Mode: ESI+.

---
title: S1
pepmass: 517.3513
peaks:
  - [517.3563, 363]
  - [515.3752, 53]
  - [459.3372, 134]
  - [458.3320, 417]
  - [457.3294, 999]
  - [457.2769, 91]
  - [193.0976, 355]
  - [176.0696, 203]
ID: C29H50NaO6+; most likely C29H50O6 as [M+Na]+. No structure assigned. Eluted at 584 s.

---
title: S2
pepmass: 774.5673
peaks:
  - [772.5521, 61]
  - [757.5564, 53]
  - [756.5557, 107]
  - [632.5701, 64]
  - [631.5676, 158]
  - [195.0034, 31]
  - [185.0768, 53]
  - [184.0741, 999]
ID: C42H81NO9P+; most likely C42H80NO9P as [M+H]+. No structure assigned. Eluted at 586 s.
Assigned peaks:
- 756.5557 C42H79NO8P+ (loss of H2O)
- 631.5676 C41H75O4+ (loss of CH6NO5P)
- 184.0741 C5H15NO4P+

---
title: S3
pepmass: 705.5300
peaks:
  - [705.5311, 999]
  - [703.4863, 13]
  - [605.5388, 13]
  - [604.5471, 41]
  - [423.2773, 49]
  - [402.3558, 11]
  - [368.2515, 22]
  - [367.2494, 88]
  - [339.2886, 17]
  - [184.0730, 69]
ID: Tentative formulas, best first: C40H74NaO8+, score 0.30. Eluted at 603 s.

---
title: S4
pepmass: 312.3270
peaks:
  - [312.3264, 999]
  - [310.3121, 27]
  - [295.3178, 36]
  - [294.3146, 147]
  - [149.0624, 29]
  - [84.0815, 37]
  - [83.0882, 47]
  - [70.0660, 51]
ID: Low-mass fragments fit 84.0815 C5H10N+, 70.0660 C4H8N+. Eluted at 626 s.

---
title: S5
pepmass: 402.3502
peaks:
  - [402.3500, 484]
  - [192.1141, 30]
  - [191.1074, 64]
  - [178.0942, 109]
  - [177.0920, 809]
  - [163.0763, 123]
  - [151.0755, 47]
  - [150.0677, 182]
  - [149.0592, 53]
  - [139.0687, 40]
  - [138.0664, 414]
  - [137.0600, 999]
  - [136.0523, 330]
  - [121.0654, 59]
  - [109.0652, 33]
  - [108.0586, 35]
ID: Low-mass fragments fit 138.0664 C6H8N3O+, 121.0654 C8H9O+. Eluted at 637 s.

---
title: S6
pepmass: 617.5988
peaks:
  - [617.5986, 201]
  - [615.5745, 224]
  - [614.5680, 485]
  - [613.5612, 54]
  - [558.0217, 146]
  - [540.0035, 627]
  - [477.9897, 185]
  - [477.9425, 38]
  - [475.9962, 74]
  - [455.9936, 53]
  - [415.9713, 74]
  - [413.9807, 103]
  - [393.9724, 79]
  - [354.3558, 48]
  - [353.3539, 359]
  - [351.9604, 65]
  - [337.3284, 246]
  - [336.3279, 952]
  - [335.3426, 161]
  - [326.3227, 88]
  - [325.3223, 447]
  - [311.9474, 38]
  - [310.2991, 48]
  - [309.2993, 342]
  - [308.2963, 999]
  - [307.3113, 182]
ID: Tentatively N-[4-[[(E)-octadec-9-enoyl]amino]butyl]octadec-9-enamide, CCCCCCCCC=CCCCCCCCC(=O)NCCCCNC(=O)CCCCCCCC=CCCCCCCCC or a related isomer (C40H76N2O2, [M+H]+). Eluted at 783 s.
Assigned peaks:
- 617.5986 precursor
- 353.3539 C22H45N2O+
- 336.3279 C22H42NO+
- 335.3426 C22H43N2+
- 325.3223 C20H41N2O+
- 308.2963 C20H38NO+
- 307.3113 C20H39N2+
Chance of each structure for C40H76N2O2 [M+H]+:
- N-[4-[[(E)-octadec-9-enoyl]amino]butyl]octadec-9-enamide, CCCCCCCCC=CCCCCCCCC(=O)NCCCCNC(=O)CCCCCCCC=CCCCCCCCC, p=0.23
- CCCCCCCCC=CCCCCCCCC(=O)NCCN(CC)C(=O)CCCCCCCC=CCCCCCCCC, p=0.05
- CCCCCCCCC=CCCCCCCCC(=O)NCC(C)CNC(=O)CCCCCCCC=CCCCCCCCC, p=0.03
- none of these, p=0.69

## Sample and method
Source given for the study: food metagenome
Acquired on: maXis
Study design: Global FoodOmics survey of grain, nut, seed and legume foods, each extracted with ethanol and profiled by untargeted LC-MS/MS. The runs compare food types; no intervention is applied.
Preparation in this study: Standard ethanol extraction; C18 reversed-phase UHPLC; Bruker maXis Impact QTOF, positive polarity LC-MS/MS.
Sample metadata: extract: ethanol; method: C18 RP-UHPLC, positive mode, maXis Impact; material: peanut
Study: GFOP - Food - Plate11 grain nut
Accession: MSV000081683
